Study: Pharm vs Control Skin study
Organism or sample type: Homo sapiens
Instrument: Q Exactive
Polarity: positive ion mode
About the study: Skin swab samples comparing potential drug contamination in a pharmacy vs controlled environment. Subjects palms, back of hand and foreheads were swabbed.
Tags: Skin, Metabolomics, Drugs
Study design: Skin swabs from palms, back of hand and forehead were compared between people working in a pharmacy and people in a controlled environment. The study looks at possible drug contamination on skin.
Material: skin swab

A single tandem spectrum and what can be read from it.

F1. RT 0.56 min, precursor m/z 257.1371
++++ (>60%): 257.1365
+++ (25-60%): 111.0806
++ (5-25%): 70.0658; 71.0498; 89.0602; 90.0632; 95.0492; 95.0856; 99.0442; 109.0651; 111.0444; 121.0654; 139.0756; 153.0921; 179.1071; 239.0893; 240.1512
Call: Fragments with one fitting formula: 139.0756 C8H11O2+, 121.0654 C8H9O+, 111.0806 C7H11O+, 111.0444 C6H7O2+, 109.0651 C7H9O+, 99.0442 C5H7O2+, 95.0856 C7H11+, 95.0492 C6H7O+, 89.0602 C4H9O2+. Possible markers: 89.0602 (polyethylene glycol unit). No confident formula. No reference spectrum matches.
